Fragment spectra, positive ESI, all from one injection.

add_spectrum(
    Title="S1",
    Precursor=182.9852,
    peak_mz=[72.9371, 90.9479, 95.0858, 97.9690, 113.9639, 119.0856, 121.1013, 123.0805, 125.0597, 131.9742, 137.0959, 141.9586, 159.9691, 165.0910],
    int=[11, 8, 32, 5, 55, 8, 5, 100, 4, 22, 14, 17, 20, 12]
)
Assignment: Unassigned. RT 2.4 min.

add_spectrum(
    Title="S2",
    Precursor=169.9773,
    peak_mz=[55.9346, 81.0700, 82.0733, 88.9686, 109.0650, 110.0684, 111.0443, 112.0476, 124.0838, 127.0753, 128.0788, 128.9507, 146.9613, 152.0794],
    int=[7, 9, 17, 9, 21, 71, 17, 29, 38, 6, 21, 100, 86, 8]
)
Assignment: Probably not a sample metabolite as such: iron adduct ion, FeC4H6N2O2+. Confidence 0.85. RT 2.4 min.

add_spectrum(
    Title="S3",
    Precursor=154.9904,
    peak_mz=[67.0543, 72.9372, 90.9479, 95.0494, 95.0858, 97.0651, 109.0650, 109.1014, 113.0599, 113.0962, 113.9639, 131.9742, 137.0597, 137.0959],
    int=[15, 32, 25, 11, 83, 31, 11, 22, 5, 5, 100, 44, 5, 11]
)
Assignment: Probably not a sample metabolite as such: iron adduct ion, FeC4H7N2O+. Confidence 0.92. RT 2.4 min.

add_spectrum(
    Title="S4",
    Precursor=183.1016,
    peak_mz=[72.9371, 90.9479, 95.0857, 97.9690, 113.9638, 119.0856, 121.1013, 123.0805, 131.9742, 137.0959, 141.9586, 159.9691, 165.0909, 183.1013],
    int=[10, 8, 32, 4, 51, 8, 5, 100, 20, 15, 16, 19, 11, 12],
    ion=["", "", "C7H11+ (C3H4O3 lost)", "", "", "C9H11+ (CH2O2 + H2O lost)", "", "", "", "", "", "", "C10H13O2+ (H2O lost)", "precursor"]
)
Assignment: Ion C10H15O3+, likely [M+H]+ of C10H14O3; structure open. Confidence 0.79. RT 2.5 min.

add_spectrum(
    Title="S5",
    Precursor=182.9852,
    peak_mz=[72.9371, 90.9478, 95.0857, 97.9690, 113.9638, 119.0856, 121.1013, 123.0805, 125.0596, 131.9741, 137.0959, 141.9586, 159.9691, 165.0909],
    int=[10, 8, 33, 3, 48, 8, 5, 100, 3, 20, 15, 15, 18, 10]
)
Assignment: Unknown. RT 2.5 min.

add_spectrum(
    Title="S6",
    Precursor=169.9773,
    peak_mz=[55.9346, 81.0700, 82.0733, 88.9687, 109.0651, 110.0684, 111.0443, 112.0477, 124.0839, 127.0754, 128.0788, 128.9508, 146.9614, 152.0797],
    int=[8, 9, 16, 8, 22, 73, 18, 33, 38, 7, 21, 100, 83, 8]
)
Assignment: Probably not a sample metabolite as such: iron adduct ion, FeC4H6N2O2+. Confidence 0.85. RT 2.5 min.

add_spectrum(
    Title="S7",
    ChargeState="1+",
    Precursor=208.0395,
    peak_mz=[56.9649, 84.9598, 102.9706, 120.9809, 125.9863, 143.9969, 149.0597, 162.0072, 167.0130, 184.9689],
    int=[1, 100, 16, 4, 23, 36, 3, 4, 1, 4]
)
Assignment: Probably not a sample metabolite as such: calcium adduct ion, CaC7H10N3O2+. Confidence 0.80. RT 2.5 min.

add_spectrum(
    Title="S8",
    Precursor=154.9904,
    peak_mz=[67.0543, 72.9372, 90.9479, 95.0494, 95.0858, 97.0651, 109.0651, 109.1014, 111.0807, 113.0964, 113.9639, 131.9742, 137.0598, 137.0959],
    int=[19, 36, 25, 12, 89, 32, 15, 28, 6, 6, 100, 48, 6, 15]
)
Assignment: Probably not a sample metabolite as such: iron adduct ion, FeC4H7N2O+. Confidence 0.92. RT 2.5 min.

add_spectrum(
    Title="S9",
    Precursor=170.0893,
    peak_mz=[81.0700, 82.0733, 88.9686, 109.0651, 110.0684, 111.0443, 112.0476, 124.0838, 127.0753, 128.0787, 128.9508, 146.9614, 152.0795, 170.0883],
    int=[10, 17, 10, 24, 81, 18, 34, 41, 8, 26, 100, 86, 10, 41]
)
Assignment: Composition C9H13O3+; not identified further. The selected precursor is its M+1 isotope peak. RT 2.5 min.

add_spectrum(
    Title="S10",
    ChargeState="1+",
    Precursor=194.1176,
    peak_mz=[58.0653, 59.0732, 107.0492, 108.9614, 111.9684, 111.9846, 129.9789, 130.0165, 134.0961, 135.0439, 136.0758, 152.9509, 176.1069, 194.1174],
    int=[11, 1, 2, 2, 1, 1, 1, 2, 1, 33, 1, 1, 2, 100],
    ion=["C3H8N+", "", "C7H7O+ (C4H9NO lost)", "", "", "", "", "", "", "C8H7O2+ (C3H9N lost)", "", "", "C11H14NO+ (H2O lost)", "precursor"]
)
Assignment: [M]+ of C11H16NO2; a weak lead is (4-carboxyphenyl)methyl-trimethylazanium, C[N+](C)(C)Cc1ccc(C(=O)O)cc1 or something close to it. Confidence 0.52. RT 2.5 min.
Structure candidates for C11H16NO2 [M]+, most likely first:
0.35 (4-carboxyphenyl)methyl-trimethylazanium, C[N+](C)(C)Cc1ccc(C(=O)O)cc1
0.06 (3-carboxyphenyl)methyl-trimethylazanium, C[N+](C)(C)Cc1cccc(C(=O)O)c1
0.59 none of these

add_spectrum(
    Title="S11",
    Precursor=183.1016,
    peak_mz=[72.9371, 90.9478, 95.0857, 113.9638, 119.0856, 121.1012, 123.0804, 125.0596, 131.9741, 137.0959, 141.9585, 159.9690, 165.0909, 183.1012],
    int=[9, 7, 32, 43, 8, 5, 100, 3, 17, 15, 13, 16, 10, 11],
    ion=["", "", "C7H11+ (C3H4O3 lost)", "", "C9H11+ (CH2O2 + H2O lost)", "", "", "", "", "", "", "", "C10H13O2+ (H2O lost)", "precursor"]
)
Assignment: Ion C10H15O3+, likely [M+H]+ of C10H14O3; structure open. Confidence 0.78. RT 2.6 min.

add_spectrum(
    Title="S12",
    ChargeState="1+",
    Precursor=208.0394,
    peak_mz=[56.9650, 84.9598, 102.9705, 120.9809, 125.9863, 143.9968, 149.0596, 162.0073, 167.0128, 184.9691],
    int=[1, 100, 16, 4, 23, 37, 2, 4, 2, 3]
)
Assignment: Probably not a sample metabolite as such: calcium adduct ion, CaC7H10N3O2+. Confidence 0.80. RT 2.6 min.

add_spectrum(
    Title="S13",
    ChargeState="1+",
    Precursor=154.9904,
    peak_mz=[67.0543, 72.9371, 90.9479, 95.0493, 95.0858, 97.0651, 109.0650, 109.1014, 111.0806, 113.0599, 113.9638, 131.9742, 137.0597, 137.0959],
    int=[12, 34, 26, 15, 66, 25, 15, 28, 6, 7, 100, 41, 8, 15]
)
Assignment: Probably not a sample metabolite as such: iron adduct ion, FeC4H7N2O+. Confidence 0.92. RT 2.6 min.

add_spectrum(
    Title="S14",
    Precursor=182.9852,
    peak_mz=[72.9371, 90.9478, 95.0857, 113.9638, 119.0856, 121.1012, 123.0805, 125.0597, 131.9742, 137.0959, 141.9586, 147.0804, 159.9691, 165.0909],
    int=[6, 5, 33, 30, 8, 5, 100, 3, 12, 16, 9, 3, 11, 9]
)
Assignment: No annotation. RT 2.7 min.

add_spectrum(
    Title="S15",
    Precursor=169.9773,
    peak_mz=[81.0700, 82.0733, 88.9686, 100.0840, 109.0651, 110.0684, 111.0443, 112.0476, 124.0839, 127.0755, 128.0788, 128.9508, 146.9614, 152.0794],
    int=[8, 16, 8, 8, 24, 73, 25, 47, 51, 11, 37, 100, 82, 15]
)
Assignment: Probably not a sample metabolite as such: iron adduct ion, FeC4H6N2O2+. Confidence 0.85. RT 2.7 min.

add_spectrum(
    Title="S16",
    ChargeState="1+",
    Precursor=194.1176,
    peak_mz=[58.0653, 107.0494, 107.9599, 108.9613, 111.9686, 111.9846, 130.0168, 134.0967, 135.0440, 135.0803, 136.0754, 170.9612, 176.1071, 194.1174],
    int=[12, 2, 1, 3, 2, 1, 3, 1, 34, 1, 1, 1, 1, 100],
    ion=["C3H8N+", "C7H7O+ (C4H9NO lost)", "", "", "", "", "", "", "C8H7O2+ (C3H9N lost)", "", "", "", "C11H14NO+ (H2O lost)", "precursor"]
)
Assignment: [M]+ of C11H16NO2; a weak lead is (4-carboxyphenyl)methyl-trimethylazanium, C[N+](C)(C)Cc1ccc(C(=O)O)cc1 or something close to it. Confidence 0.52. RT 2.7 min.
Structure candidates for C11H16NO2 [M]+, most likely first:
0.34 (4-carboxyphenyl)methyl-trimethylazanium, C[N+](C)(C)Cc1ccc(C(=O)O)cc1
0.06 (3-carboxyphenyl)methyl-trimethylazanium, C[N+](C)(C)Cc1cccc(C(=O)O)c1
0.60 none of these

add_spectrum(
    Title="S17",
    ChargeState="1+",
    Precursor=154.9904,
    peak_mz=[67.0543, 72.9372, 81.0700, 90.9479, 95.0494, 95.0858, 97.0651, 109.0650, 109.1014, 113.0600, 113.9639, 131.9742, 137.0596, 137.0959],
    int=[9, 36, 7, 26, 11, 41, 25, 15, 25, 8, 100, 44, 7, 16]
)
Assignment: Probably not a sample metabolite as such: iron adduct ion, FeC4H7N2O+. Confidence 0.92. RT 2.8 min.

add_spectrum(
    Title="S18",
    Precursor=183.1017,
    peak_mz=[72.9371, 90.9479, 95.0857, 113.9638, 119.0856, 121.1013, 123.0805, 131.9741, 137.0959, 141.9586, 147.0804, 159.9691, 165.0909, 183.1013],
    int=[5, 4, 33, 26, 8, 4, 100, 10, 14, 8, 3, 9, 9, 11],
    ion=["", "", "C7H11+ (C3H4O3 lost)", "", "C9H11+ (CH2O2 + H2O lost)", "", "", "", "", "", "", "", "C10H13O2+ (H2O lost)", "precursor"]
)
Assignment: Ion C10H15O3+, likely [M+H]+ of C10H14O3; structure open. Confidence 0.78. RT 2.8 min.

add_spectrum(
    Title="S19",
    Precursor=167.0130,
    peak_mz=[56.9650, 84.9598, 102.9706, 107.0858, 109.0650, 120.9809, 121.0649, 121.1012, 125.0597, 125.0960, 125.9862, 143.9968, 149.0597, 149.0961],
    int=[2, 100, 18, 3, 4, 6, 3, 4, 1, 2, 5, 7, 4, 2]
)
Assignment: Likely inorganic or metal-containing ion. Confidence 0.80. RT 2.8 min.

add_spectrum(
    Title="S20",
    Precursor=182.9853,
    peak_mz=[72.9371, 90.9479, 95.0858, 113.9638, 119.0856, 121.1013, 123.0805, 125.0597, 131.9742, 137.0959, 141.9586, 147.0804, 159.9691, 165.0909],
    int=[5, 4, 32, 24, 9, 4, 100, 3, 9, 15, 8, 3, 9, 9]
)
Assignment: No confident match or formula. RT 2.8 min.

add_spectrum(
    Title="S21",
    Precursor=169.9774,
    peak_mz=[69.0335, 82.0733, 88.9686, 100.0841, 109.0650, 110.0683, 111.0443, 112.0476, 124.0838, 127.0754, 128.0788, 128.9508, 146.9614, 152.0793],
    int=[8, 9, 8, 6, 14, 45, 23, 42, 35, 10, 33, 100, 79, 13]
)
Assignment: Probably not a sample metabolite as such: iron adduct ion, FeC4H6N2O2+. Confidence 0.85. RT 2.8 min.

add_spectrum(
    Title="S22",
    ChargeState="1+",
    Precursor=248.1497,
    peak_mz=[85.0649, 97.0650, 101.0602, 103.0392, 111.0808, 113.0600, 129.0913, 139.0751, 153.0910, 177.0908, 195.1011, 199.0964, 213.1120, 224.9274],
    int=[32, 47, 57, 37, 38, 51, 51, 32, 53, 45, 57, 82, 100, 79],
    ion=["C5H9O+", "C6H9O+", "C5H9O2+", "C4H7O3+", "C7H11O+", "C6H9O2+", "C7H13O2+", "", "C9H13O2+ (C2H9NO3 lost)", "C11H13O2+ (H9NO3 lost)", "C11H15O3+ (2 H2O + NH3 lost)", "C10H15O4+ (CH7NO lost)", "C11H17O4+ (H2O + NH3 lost)", ""]
)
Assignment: Tentative composition C11H22NO5+. Confidence 0.80. RT 2.8 min.

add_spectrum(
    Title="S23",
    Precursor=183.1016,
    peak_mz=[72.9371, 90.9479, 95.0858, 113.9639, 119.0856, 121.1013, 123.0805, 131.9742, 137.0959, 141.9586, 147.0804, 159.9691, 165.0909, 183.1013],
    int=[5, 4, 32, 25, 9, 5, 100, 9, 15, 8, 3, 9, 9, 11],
    ion=["", "", "C7H11+ (C3H4O3 lost)", "", "C9H11+ (CH2O2 + H2O lost)", "", "", "", "", "", "", "", "C10H13O2+ (H2O lost)", "precursor"]
)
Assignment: Ion C10H15O3+, likely [M+H]+ of C10H14O3; structure open. Confidence 0.78. RT 2.9 min.

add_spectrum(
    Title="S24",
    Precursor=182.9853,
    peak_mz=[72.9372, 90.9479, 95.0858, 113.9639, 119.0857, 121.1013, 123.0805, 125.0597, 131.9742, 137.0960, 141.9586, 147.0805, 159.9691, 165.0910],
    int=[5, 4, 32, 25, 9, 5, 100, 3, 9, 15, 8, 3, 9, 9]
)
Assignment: Unassigned. RT 2.9 min.

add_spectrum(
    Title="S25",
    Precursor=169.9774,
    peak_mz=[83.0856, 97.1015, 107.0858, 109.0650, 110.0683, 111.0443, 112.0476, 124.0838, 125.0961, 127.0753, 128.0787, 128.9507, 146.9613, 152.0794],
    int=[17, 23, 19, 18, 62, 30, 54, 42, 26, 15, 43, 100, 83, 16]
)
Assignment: Probably not a sample metabolite as such: iron adduct ion, FeC4H6N2O2+. Confidence 0.85. RT 2.9 min.

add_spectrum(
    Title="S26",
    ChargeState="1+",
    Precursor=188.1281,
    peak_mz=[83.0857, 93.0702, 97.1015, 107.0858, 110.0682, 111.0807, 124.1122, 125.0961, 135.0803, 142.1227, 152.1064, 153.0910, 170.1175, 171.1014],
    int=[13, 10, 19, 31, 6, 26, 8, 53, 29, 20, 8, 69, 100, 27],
    ion=["C6H11+", "C7H9+ (C2H9NO3 lost)", "C7H13+ (C2H5NO3 lost)", "C8H11+ (CH7NO3 lost)", "", "C7H11O+ (C2H7NO2 lost)", "C8H14N+ (CH2O2 + H2O lost)", "", "C9H11O+ (2 H2O + NH3 lost)", "C8H16NO+ (CH2O2 lost)", "C9H14NO+ (2 H2O lost)", "C9H13O2+ (H2O + NH3 lost)", "C9H16NO2+ (H2O lost)", "C9H15O3+ (NH3 lost)"]
)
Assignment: [M+H]+ of C9H17NO3; best candidate, uncertain: 9-amino-9-oxononanoic acid, NC(=O)CCCCCCCC(=O)O. Confidence 0.52. RT 3.0 min.
Structure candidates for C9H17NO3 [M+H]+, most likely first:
0.52 9-amino-9-oxononanoic acid, NC(=O)CCCCCCCC(=O)O
0.07 8-amino-7-oxononanoic acid, CC(N)C(=O)CCCCCC(=O)O
0.05 8-amino-2-methyl-8-oxooctanoic acid, CC(CCCCCC(N)=O)C(=O)O
0.36 none of these

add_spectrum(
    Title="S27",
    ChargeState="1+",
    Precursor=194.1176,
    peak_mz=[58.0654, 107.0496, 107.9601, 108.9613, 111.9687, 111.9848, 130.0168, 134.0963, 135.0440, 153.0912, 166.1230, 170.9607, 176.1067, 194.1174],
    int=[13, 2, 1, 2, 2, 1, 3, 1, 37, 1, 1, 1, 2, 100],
    ion=["C3H8N+", "C7H7O+ (C4H9NO lost)", "", "", "", "", "", "", "C8H7O2+ (C3H9N lost)", "", "", "", "C11H14NO+ (H2O lost)", "precursor"]
)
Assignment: [M]+ of C11H16NO2; a weak lead is (4-carboxyphenyl)methyl-trimethylazanium, C[N+](C)(C)Cc1ccc(C(=O)O)cc1 or something close to it. Confidence 0.52. RT 3.0 min.
Structure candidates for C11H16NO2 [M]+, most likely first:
0.34 (4-carboxyphenyl)methyl-trimethylazanium, C[N+](C)(C)Cc1ccc(C(=O)O)cc1
0.06 (3-carboxyphenyl)methyl-trimethylazanium, C[N+](C)(C)Cc1cccc(C(=O)O)c1
0.60 none of these

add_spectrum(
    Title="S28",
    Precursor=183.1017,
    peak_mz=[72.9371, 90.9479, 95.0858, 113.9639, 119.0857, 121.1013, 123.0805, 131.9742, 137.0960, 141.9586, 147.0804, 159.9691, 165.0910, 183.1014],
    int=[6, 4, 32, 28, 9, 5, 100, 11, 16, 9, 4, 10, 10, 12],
    ion=["", "", "C7H11+ (C3H4O3 lost)", "", "C9H11+ (CH2O2 + H2O lost)", "", "", "", "", "", "", "", "C10H13O2+ (H2O lost)", "precursor"]
)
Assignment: Ion C10H15O3+, likely [M+H]+ of C10H14O3; structure open. Confidence 0.79. RT 3.0 min.

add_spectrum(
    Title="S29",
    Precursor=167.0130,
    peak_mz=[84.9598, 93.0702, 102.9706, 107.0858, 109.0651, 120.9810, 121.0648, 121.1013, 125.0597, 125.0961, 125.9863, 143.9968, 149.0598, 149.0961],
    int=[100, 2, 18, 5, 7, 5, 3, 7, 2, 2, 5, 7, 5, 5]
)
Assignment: Likely inorganic or metal-containing ion. Confidence 0.80. RT 3.0 min.

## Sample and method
Source given for the study: environmental samples
Mass spectrometer: Q Exactive
Setting: pier surface seawater
Extract: solid phase extraction (PPL)
Material: surface seawater dissolved organic matter
Method: positive mode, MS2 DDA, Q Exactive
Title: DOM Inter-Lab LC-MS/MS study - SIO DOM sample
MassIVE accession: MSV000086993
